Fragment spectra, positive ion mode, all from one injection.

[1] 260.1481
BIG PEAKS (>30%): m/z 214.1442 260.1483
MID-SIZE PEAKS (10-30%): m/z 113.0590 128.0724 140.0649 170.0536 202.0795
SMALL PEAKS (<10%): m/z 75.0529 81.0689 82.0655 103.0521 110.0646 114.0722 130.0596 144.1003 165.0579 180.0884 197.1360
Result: Ion formula C12H22NO5+; adduct and structure open. A better scan would help confirm this. Eluted at 0.6 min.

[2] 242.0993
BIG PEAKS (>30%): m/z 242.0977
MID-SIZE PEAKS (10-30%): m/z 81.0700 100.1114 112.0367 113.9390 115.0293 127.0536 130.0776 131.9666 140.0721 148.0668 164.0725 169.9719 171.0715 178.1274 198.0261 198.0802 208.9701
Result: Ion formula C9H17NNaO5+; adduct and structure open. This ion alone may not settle the call. Eluted at 0.7 min.

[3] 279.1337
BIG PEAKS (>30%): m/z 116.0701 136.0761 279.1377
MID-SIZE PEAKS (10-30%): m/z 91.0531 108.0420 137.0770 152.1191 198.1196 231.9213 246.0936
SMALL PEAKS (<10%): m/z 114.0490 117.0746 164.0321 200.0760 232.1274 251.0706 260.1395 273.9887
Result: Best ion formula, uncertain: C14H19N2O4+. Eluted at 1.0 min.

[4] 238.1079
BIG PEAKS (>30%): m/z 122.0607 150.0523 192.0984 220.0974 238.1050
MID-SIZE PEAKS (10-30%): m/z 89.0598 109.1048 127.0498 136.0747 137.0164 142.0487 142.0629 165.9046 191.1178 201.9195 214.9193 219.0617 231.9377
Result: Best ion formula, uncertain: C12H16NO4+. A better scan would help confirm this. Much of the strong signal is not assigned to this ion. Eluted at 1.0 min.

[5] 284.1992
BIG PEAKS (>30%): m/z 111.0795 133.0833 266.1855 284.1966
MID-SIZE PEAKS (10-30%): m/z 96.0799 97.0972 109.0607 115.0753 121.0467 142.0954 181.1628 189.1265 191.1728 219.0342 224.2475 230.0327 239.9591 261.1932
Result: Small ions: 96.0799 C6H10N+. Eluted at 1.6 min.

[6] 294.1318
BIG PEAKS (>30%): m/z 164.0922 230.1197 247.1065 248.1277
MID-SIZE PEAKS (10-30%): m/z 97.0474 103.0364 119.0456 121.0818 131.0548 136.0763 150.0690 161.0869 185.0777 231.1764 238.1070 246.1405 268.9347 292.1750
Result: Small ions: 164.0922 C7H10N5+. Eluted at 1.6 min.

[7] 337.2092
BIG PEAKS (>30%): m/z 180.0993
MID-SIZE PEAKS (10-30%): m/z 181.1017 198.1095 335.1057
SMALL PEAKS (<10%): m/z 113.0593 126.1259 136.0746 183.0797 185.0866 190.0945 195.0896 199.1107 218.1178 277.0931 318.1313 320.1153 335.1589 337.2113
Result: Best ion formula, uncertain: C16H30N2NaO4+. Eluted at 2.3 min.
Fragment ions: 180.0993 C8H15NNaO2+ (C8H15NO2 lost); 183.0797 C13H11O+ (C3H19N2NaO3 lost); 198.1095 C8H17NNaO3+ (C8H13NO lost); 337.2113 C16H30N2NaO4+ precursor

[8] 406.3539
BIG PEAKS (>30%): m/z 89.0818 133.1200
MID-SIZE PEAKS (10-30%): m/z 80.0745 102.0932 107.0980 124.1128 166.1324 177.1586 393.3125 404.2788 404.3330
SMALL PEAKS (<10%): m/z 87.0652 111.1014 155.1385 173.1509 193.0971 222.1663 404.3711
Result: Small ions: 166.1324 C9H16N3+. Eluted at 2.8 min.

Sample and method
Source: Homo sapiens
MS platform: maXis
Extract: 90% ethanol
Material: feces (swab extract)
Data set: AMG 500 09202016
MassIVE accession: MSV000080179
